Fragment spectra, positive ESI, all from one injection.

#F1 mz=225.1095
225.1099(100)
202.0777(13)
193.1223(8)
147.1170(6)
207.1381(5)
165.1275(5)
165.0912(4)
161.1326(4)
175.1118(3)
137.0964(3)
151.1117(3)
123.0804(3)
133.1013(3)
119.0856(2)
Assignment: C10H18NaO4+; most likely C10H18O4 as [M+Na]+. No structure assigned. RT = 456 s

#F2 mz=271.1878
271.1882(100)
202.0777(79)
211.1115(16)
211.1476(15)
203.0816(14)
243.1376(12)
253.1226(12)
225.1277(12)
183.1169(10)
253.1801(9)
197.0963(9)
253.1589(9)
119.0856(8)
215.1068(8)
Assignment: Ion formula C13H28NaO4+; adduct and structure open. Another ion of the same compound would help confirm this. RT = 457 s

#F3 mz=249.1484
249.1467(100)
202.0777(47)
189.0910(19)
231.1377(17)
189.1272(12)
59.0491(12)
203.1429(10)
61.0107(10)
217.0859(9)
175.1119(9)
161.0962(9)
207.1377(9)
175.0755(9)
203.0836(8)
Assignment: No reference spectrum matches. Formula: undetermined. Losses from the precursor: H2O to 231.1377, C2H2O to 207.1377, CH2O2 to 203.1429, C2H4O2 to 189.1272. Low-mass fragments fit 59.0491 C3H7O+. RT = 457 s

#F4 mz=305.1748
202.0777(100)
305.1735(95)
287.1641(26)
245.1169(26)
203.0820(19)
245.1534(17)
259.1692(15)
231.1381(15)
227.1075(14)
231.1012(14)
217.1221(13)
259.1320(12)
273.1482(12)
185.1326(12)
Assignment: Ion formula C18H25O4+; adduct and structure open. RT = 459 s.
Annotated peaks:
- 305.1735: C18H25O4+ (precursor)
- 287.1641: C18H23O3+
- 273.1482: C17H21O3+
- 259.1692: C17H23O2+
- 259.1320: C16H19O3+
- 245.1534: C16H21O2+
- 245.1169: C15H17O3+
- 231.1381: C15H19O2+
- 231.1012: C14H15O3+
- 227.1075: C15H15O2+
- 217.1221: C14H17O2+
- 185.1326: C14H17+

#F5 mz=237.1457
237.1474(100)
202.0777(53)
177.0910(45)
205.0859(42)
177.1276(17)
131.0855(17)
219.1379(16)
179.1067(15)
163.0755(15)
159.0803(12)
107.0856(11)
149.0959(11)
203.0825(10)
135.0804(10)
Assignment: Tentative composition C14H21O3+. RT = 460 s.
Annotated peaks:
- 237.1474: C14H21O3+ (precursor)
- 219.1379: C14H19O2+
- 179.1067: C11H15O2+
- 177.1276: C12H17O+
- 177.0910: C11H13O2+
- 163.0755: C10H11O2+
- 159.0803: C11H11O+
- 149.0959: C10H13O+
- 135.0804: C9H11O+
- 131.0855: C10H11+
- 107.0856: C8H11+

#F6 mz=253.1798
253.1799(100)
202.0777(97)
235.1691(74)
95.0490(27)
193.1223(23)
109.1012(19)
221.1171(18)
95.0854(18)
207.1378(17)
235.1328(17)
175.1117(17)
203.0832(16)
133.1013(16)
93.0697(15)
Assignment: C15H25O3+; most likely C15H24O3 as [M+H]+. No structure assigned. RT = 460 s.
Annotated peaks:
- 253.1799: C15H25O3+ (precursor)
- 235.1691: C15H23O2+
- 207.1378: C13H19O2+
- 193.1223: C12H17O2+
- 175.1117: C12H15O+
- 133.1013: C10H13+
- 109.1012: C8H13+
- 95.0854: C7H11+
- 95.0490: C6H7O+
- 93.0697: C7H9+

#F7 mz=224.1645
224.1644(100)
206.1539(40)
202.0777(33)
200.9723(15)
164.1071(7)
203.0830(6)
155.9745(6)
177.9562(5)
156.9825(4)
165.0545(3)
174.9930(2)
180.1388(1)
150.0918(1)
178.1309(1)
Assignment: C13H22NO2+; most likely C13H21NO2 as [M+H]+. No structure assigned. RT = 460 s

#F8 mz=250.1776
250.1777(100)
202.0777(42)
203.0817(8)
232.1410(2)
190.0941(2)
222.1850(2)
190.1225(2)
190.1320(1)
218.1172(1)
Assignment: Ion formula C13H25NNaO2+; adduct and structure open. Another ion of the same compound would help confirm this. RT = 461 s

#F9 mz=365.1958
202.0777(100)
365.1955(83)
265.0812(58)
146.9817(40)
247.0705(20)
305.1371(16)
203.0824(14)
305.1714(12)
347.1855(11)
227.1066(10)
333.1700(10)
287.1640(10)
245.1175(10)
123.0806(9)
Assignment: Tentative composition C20H29O6+. RT = 461 s

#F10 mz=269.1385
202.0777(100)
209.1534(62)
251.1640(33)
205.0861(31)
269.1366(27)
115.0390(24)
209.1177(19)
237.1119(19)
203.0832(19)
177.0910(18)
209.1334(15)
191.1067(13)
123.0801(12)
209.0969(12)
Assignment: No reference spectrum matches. Formula: undetermined. Losses from the precursor: CH4O to 237.1119, C2H4O2 to 209.1177. Low-mass fragments fit 115.0390 C5H7O3+. RT = 462 s

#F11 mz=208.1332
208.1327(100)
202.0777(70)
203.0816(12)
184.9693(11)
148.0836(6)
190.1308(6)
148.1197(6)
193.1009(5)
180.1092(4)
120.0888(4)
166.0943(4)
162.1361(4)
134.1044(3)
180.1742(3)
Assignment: Tentative composition C12H18NO2+. Another ion of the same compound would help confirm this. RT = 463 s

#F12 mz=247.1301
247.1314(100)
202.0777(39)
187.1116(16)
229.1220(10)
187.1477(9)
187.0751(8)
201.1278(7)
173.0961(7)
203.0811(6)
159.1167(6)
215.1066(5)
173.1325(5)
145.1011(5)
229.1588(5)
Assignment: Ion formula C13H20NaO3+; adduct and structure open. Another ion of the same compound would help confirm this. RT = 464 s

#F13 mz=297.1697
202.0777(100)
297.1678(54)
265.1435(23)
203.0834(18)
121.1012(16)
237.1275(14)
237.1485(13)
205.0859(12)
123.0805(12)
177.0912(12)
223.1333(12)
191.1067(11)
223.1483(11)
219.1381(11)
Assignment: Tentative composition C16H25O5+. This scan alone may not settle the call. RT = 464 s

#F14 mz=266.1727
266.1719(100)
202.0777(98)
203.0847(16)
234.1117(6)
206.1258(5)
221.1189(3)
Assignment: Ion formula C13H25NNaO3+; adduct and structure open. Another ion of the same compound would help confirm this. RT = 466 s

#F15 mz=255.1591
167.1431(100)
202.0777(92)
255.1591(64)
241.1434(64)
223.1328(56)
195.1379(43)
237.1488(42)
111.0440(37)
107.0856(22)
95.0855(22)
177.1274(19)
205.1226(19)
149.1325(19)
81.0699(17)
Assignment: C14H23O4+; most likely C14H22O4 as [M+H]+. No structure assigned. RT = 466 s.
Annotated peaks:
- 255.1591: C14H23O4+ (precursor)
- 241.1434: C13H21O4+
- 237.1488: C14H21O3+
- 223.1328: C13H19O3+
- 205.1226: C13H17O2+
- 195.1379: C12H19O2+
- 177.1274: C12H17O+
- 167.1431: C11H19O+
- 149.1325: C11H17+
- 111.0440: C6H7O2+
- 107.0856: C8H11+
- 95.0855: C7H11+
- 81.0699: C6H9+

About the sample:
Listed for the study as a whole: Synechococcus, environmental samples
Instrument: Orbitrap Exploris 480
Preparation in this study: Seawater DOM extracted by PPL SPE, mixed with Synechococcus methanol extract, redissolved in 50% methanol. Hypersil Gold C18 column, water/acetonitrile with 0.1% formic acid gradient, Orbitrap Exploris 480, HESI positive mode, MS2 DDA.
Material: marine DOM extract only
Method: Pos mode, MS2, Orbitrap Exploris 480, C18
Title: DOM Interlab Ring Trial LCMS - Lab 26
